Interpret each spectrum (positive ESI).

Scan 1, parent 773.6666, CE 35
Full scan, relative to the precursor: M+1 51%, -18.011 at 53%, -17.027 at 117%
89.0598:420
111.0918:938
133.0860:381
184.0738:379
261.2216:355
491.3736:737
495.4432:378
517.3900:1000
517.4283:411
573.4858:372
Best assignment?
By mass alone: 133.0860 C6H13O3+, 111.0918 C6H11N2+, 89.0598 C4H9O2+. No formula scored well. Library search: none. Retention time: 9.4 min.

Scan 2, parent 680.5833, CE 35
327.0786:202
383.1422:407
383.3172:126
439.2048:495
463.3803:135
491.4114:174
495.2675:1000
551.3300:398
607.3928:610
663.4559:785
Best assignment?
Best ion formula, uncertain: C41H78NO6+. Some main peaks are unassigned, so the spectrum may be mixed. The spectrum may be mixed. Retention time: 9.4 min.

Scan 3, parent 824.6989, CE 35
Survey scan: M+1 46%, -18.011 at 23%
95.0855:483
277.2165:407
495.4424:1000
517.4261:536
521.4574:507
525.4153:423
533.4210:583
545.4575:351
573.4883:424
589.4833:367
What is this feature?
Best ion formula, uncertain: C49H94NO8+. Retention time: 9.4 min.
Peak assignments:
- m/z 95.0855 C7H11+
- m/z 277.2165 C18H29O2+
- m/z 495.4424 C31H59O4+
- m/z 521.4574 C33H61O4+
- m/z 525.4153 C31H57O6+

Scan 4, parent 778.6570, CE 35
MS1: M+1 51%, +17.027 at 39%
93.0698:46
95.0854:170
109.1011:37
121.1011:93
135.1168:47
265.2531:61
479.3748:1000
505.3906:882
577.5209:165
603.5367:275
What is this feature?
Best ion formula, uncertain: C47H88NO7+. Retention time: 9.4 min.
Peak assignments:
- m/z 93.0698 C7H9+
- m/z 95.0854 C7H11+
- m/z 265.2531 C18H33O+
- m/z 479.3748 C29H51O5+
- m/z 505.3906 C31H53O5+
- m/z 577.5209 C37H69O4+
- m/z 603.5367 C39H71O4+

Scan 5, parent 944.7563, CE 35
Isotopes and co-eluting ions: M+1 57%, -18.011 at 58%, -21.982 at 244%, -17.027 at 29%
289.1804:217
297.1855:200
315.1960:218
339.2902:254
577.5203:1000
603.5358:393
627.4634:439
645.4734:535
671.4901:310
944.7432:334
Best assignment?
Best ion formula, uncertain: C57H102NO9+. Another ion of the same compound would help confirm this. Confidence 0.53. Retention time: 9.4 min.
Peak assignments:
- m/z 289.1804 C18H25O3+
- m/z 297.1855 C20H25O2+
- m/z 315.1960 C20H27O3+
- m/z 339.2902 C21H39O3+
- m/z 577.5203 C37H69O4+
- m/z 603.5358 C39H71O4+
- m/z 627.4634 C39H63O6+
- m/z 645.4734 C39H65O7+
- m/z 671.4901 C41H67O7+

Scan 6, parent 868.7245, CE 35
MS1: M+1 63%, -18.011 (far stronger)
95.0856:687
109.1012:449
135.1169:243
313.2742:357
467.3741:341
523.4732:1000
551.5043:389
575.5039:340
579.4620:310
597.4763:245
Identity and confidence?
By mass alone: 109.1012 C8H13+, 95.0856 C7H11+. No formula scored well. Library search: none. Retention time: 9.4 min.

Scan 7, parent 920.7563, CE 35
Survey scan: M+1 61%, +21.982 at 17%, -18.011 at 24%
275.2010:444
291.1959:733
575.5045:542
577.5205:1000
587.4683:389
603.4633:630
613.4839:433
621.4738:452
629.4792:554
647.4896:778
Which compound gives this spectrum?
Likely formula C55H98O9 ([M+NH4]+, ion C55H102NO9+). Likely class: Glycerolipids. Confidence 0.86. Retention time: 9.4 min.
Peak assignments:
- m/z 275.2010 C18H27O2+
- m/z 291.1959 C18H27O3+
- m/z 575.5045 C37H67O4+
- m/z 577.5205 C37H69O4+
- m/z 587.4683 C37H63O5+
- m/z 603.4633 C37H63O6+
- m/z 621.4738 C37H65O7+
- m/z 647.4896 C39H67O7+

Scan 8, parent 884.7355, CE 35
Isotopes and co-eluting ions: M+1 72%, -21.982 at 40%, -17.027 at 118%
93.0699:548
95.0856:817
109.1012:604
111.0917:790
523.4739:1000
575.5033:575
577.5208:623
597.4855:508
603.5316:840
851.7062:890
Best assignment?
Best ion formula, uncertain: C55H98NO7+. Another ion of the same compound would help confirm this. Confidence 0.71. Retention time: 9.4 min.
Peak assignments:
- m/z 93.0699 C7H9+
- m/z 95.0856 C7H11+
- m/z 109.1012 C8H13+
- m/z 523.4739 C33H63O4+
- m/z 575.5033 C37H67O4+
- m/z 577.5208 C37H69O4+

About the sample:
Organism: Homo sapiens
Mass spectrometer: Obitrap ID-X Tribrid
Method: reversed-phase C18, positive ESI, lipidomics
Decomposition stage: Fresh
Clinical group: deceased body donor
Time: 2-10 days (fresh, pre-placement)
Material: tibial bone
Project: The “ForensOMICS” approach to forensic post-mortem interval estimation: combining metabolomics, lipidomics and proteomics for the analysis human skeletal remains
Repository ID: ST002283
